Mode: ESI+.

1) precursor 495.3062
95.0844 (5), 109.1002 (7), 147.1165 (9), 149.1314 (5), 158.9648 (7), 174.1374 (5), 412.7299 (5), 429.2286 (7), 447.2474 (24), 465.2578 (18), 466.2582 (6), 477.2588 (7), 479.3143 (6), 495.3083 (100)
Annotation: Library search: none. Formula: undetermined. Low-mass fragments fit 149.1314 C11H17+, 109.1002 C8H13+, 95.0844 C7H11+. Observed at 5.2 min.

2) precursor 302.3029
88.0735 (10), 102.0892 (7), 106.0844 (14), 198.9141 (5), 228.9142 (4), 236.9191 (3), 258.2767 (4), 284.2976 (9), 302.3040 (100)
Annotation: Ion formula C18H40NO2+; adduct and structure open. This scan alone may not settle the call. Observed at 5.9 min.

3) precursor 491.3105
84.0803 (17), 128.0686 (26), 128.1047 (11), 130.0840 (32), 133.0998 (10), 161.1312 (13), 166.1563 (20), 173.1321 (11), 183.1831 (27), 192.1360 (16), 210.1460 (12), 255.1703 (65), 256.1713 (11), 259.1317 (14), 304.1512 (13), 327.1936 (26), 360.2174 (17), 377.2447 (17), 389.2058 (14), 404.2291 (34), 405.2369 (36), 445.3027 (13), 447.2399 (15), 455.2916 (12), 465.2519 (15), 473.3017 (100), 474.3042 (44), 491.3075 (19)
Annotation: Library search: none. Formula candidates: C24H47N2O6S+ 0.23. Mass differences fit CH2O2 to 445.3027. Low-mass fragments fit 161.1312 C12H17+, 133.0998 C10H13+, 84.0803 C5H10N+. Commonly read as 84.0803 (lysine or pipecolate immonium), though other structures fit. Observed at 4.9 min.

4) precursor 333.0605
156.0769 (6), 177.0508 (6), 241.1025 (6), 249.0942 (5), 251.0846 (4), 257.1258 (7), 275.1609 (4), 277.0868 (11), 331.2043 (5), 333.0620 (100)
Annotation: Ion formula C12H14N4NaO4S+; adduct and structure open. Another ion of the same compound would help confirm this. Observed at 3.9 min.

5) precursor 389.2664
107.0832 (17), 133.0994 (20, C10H13+), 135.1158 (14, C10H15+), 145.1001 (59, C11H13+), 147.1161 (72, C11H15+), 149.1287 (12), 157.0990 (15, C12H13+), 161.1304 (38, C12H17+), 165.1254 (13, C11H17O+), 171.1189 (12), 173.1308 (16, C13H17+), 185.1315 (20, C14H17+), 187.1478 (14), 199.1473 (40, C15H19+), 201.1626 (17, C15H21+), 211.1461 (21, C16H19+), 213.1630 (32, C16H21+), 245.1531 (15), 307.2382 (15, C23H31+ (CH6O4 lost)), 308.2459 (11, C23H32+•), 309.2550 (34, C23H33+ (CH4O4 lost)), 312.9082 (14), 325.2516 (100), 326.2545 (14), 335.2389 (23), 353.2465 (30), 355.2621 (46), 371.2579 (11)
Annotation: Ion formula C24H37O4+; adduct and structure open. Class: Steroids and steroid derivatives. Estimated probability 1.00. Observed at 5.7 min.

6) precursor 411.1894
117.0324 (4), 119.0463 (3), 145.0265 (35, C9H5O2+), 146.0294 (4), 147.0425 (38, C9H7O2+ coumaroyl acylium), 148.0445 (3), 149.0578 (3), 177.0530 (100, C10H9O3+ feruloyl acylium), 178.0567 (13), 218.1156 (5, C13H16NO2+ (*CCCCNC(=O)C=Cc1ccc(O)cc1)), 235.1436 (6), 248.1296 (4), 265.1516 (7, C14H21N2O3+)
Annotation: [M+H]+ of C23H26N2O5, probably COc1cc(C=CC(=O)NCCCCNC(=O)C=Cc2ccc(O)cc2)ccc1O. Class: Cinnamic acids and derivatives. Estimated probability 0.72. Observed at 4.0 min.
Ranked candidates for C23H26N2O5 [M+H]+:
COc1cc(C=CC(=O)NCCCCNC(=O)C=Cc2ccc(O)cc2)ccc1O 0.72
Coumaroyl feruloylputrescine, COc1cc(C=CC(=O)N(CCCCN)C(=O)C=Cc2ccc(O)cc2)ccc1O 0.04
not listed 0.24

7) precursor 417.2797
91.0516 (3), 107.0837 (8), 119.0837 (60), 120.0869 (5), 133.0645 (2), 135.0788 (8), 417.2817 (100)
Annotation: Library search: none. Formula candidates: C20H42NaO7+ 0.30. Low-mass fragments fit 119.0837 C9H11+. Observed at 5.8 min.

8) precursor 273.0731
93.0685 (4, C7H9+), 95.0469 (34), 96.0499 (5), 107.0478 (25, C7H7O+), 107.0855 (4), 121.0255 (9), 121.0629 (10, C8H9O+), 123.0424 (100, C7H7O2+), 133.0588 (6), 139.0377 (4, C7H7O3+), 151.0375 (44, C8H7O3+), 152.0382 (10), 153.0166 (21, C7H5O4+), 158.9232 (5), 160.9216 (8), 171.0756 (4), 179.0330 (41, C9H7O4+ (C6H6O lost)), 186.9034 (4), 187.0701 (5), 199.0761 (8), 209.0567 (5, C14H9O2+ (CH2O2 + H2O lost)), 214.1085 (4), 223.1194 (9), 225.0526 (18, C14H9O3+ (CH4O2 lost)), 227.0682 (32, C14H11O3+ (CH2O2 lost)), 253.1970 (5), 255.0647 (27), 273.0748 (5, C15H13O5+ (precursor))
Annotation: Tentatively BIDD:ER0071, O=C1c2c(O)cc(O)cc2OCC1c1ccc(O)cc1 (C15H12O5, [M+H]+). Class: Isoflavonoids. Estimated probability 0.50. Observed at 4.2 min.
Ranked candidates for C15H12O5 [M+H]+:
BIDD:ER0071, O=C1c2c(O)cc(O)cc2OCC1c1ccc(O)cc1 0.50
6-Hydroxydihydrodaidzein, O=C1c2cc(O)c(O)cc2OCC1c1ccc(O)cc1 0.18
8-Hydroxydihydrodaidzein, O=C1c2ccc(O)c(O)c2OCC1c1ccc(O)cc1 0.05
7,8-dihydroxy-3-(4-hydroxyphenyl)-3,4-dihydrochromen-2-one, O=C1Oc2c(ccc(O)c2O)CC1c1ccc(O)cc1 0.04
not listed 0.23

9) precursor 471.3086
95.0823 (8), 107.0827 (8), 119.0824 (9), 121.0992 (14, C9H13+), 147.1154 (10, C11H15+), 159.1159 (29, C12H15+), 161.1302 (16, C12H17+), 163.1459 (13, C12H19+), 173.1323 (9), 175.1465 (13, C13H19+), 177.1610 (8, C13H21+), 185.1316 (9, C14H17+), 187.1466 (15, C14H19+), 189.1635 (12), 191.1422 (10, C13H19O+), 213.1627 (9, C16H21+), 337.2539 (8), 355.2626 (12), 425.2961 (9), 429.2335 (26), 430.2331 (12), 431.2772 (100, C26H39O5+ (C3H4 lost)), 432.2794 (19), 446.2754 (10), 446.7851 (8), 447.2398 (59), 448.2428 (11), 465.2552 (11)
Annotation: Ion C29H43O5+, likely [M+H]+ of C29H42O5; structure open. This scan alone may not settle the call. Estimated probability 0.78. Observed at 4.9 min.

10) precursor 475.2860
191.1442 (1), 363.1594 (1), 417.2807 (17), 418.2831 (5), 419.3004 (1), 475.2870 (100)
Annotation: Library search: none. Formula candidates: C28H43O4S+ 0.10. Observed at 5.8 min.

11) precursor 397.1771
130.9995 (2), 137.0814 (3), 148.0734 (12, C9H10NO+), 162.0902 (2), 163.0952 (3), 176.1059 (15, C11H14NO+), 188.1068 (3), 190.1200 (3), 192.1027 (2), 192.1360 (18, C12H18NO+), 206.1499 (2), 216.1367 (11, C14H18NO+), 217.1434 (3), 234.1471 (100, C14H20NO2+), 235.1485 (13)
Annotation: Best ion formula, uncertain: C19H29N2O5S+. Estimated probability 0.56. Observed at 3.6 min.

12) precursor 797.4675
141.0160 (32, C6H5O4+), 159.0286 (17), 161.1308 (18, C12H17+), 163.0576 (20, C6H11O5+), 163.1464 (9, C12H19+), 175.1466 (9, C13H19+), 177.0395 (10), 177.1622 (12, C13H21+), 191.1783 (9, C14H23+), 195.1715 (9, C13H23O+), 203.1778 (18, C15H23+), 207.1717 (12, C14H23O+), 215.1753 (11), 217.1926 (13, C16H25+), 221.1899 (13), 233.1895 (11), 247.2070 (18), 315.2659 (14, C22H35O+), 383.3279 (15, C27H43O+), 405.3510 (13, C23H49O5+), 406.3543 (9), 423.3621 (100), 424.3649 (38), 425.3682 (10), 441.3698 (82, C30H49O2+), 442.3777 (33, C30H50O2+•), 581.3815 (10, C29H57O11+), 599.3965 (22, C29H59O12+)
Annotation: Ion formula C42H69O14+; adduct and structure open. Class: Prenol lipids. Estimated probability 1.00. Observed at 5.4 min.

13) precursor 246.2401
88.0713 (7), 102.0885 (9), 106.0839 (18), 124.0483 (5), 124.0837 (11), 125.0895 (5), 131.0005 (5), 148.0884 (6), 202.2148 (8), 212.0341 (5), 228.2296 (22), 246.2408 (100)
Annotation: Ion formula C14H32NO2+; adduct and structure open. This scan alone may not settle the call. Observed at 4.5 min.

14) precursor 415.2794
95.0839 (2, C7H11+), 109.1009 (2, C8H13+), 119.0862 (2), 121.0990 (2, C9H13+), 133.0981 (3), 135.1156 (3, C10H15+), 147.1151 (4, C11H15+), 149.1305 (2, C11H17+), 159.1161 (2, C12H15+), 161.1299 (3, C12H17+), 175.1463 (3, C13H19+), 189.1607 (2), 195.1350 (2, C12H19O2+), 201.1614 (3, C15H21+), 203.1763 (2), 215.1779 (2, C16H23+), 221.1512 (2, C14H21O2+), 229.1939 (2, C17H25+), 247.1694 (3), 261.1809 (3), 275.1990 (2, C18H27O2+), 355.2593 (2), 357.2772 (15, C24H37O2+ (H3NaO2 lost)), 358.2812 (6), 395.2271 (4), 396.2278 (2), 413.2639 (21), 415.2805 (100, C24H40NaO4+ (precursor))
Annotation: Ion formula C24H40NaO4+; adduct and structure open. Class: Steroids and steroid derivatives. Estimated probability 1.00. Observed at 6.0 min.

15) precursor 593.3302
343.1644 (100), 344.1712 (88, C22H22N3O+), 345.1752 (19), 346.1777 (2), 466.2334 (5, C31H32NO3+), 467.2388 (5, C28H35O6+), 468.2488 (17, C31H34NO3+), 469.2549 (13, C28H37O6+), 470.2611 (7), 591.3165 (14), 593.3329 (26, C33H45N4O6+ (precursor))
Annotation: Ion C33H45N4O6+, likely [M+H]+ of C33H44N4O6; structure open. Class: Tetrapyrroles and derivatives. Estimated probability 0.88. Observed at 4.1 min.
Ranked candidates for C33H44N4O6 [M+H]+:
CCC1=C(C)C(=O)NC1CC1=NC(=Cc2[nH]c(CC3NC(=O)C(CC)C3C)c(C)c2CCC(=O)O)C(CCC(=O)O)=C1C (in silico) 0.12
CCC=C(C)C(Cc1[nH]c(C=C2N=C(CC3NC(=O)C(C)=C3CC)C(C)=C2CCC(=O)O)c(CCC(=O)O)c1C)NC=O 0.04
not listed 0.84

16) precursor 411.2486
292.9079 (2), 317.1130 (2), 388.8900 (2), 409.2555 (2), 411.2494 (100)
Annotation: Best ion formula, uncertain: C24H36NaO4+. Observed at 5.7 min.

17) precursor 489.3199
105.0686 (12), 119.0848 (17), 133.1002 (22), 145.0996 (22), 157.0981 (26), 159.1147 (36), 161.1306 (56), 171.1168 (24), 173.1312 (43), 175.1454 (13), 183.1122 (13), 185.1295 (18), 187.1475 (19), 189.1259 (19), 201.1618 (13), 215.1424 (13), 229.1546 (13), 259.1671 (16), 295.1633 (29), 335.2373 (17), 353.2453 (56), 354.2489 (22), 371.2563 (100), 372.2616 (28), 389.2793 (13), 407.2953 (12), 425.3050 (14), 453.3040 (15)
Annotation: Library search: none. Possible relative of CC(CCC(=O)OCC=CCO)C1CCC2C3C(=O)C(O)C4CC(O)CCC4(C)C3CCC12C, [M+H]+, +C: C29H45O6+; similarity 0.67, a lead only. Formula: undetermined. Mass differences fit CH2O2 + H2O to 425.3050. Low-mass fragments fit 173.1312 C13H17+, 161.1306 C12H17+, 159.1147 C12H15+, 145.0996 C11H13+, 133.1002 C10H13+, 119.0848 C9H11+, 105.0686 C8H9+. Observed at 4.5 min.

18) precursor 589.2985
299.1380 (24), 300.1403 (3), 346.1920 (6, C15H28N3O6+), 348.2057 (4), 392.1946 (4), 405.2020 (2), 406.2125 (6, C29H28NO+), 407.2116 (6, C21H31N2O6+), 421.2431 (4), 422.2389 (2), 447.2144 (3), 448.2144 (2), 464.2175 (31, C31H30NO3+), 465.2237 (25, C28H33O6+), 466.2327 (100, C31H32NO3+), 467.2370 (25), 468.2408 (2), 589.3023 (9, C33H41N4O6+ (precursor))
Annotation: Ion C33H41N4O6+, likely [M+H]+ of C33H40N4O6; structure open. Class: Tetrapyrroles and derivatives. Estimated probability 0.83. Observed at 4.6 min.
Ranked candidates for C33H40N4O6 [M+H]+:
CC=C1C(=CC2=NC(=Cc3[nH]c(CC4NC(=O)C(CC)=C4C)c(C)c3CCC(=O)O)C(CCC(=O)O)=C2C)NC(=O)C1C (in silico) 0.13
not listed 0.87

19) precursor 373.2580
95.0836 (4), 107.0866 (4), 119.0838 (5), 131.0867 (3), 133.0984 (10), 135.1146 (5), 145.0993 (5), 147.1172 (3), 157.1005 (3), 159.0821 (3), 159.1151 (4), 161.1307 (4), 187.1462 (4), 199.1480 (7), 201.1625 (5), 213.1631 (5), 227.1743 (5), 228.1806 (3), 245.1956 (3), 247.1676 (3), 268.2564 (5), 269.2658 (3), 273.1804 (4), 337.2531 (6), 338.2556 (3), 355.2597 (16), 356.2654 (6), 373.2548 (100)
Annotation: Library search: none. Formula: undetermined. Low-mass fragments fit 161.1307 C12H17+, 159.1151 C12H15+, 157.1005 C12H13+, 145.0993 C11H13+, 119.0838 C9H11+. Observed at 5.8 min.

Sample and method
Source: Mus musculus
Mass spectrometer: maXis
Preparation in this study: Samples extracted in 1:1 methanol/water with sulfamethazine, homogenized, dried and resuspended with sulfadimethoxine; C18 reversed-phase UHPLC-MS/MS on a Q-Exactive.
Study design: Tyrosine hydroxylase (TH)-expressing gut-associated neurons in mice were chemogenetically activated with an excitatory DREADD and C21, compared with control virus mice. Fecal samples were collected before and during treatment, and cecal contents at the end, for untargeted metabolomics.
Time: day 1 of C21
Genotype: TH-Cre
Material: feces
Treatment: activating DREADD virus with C21
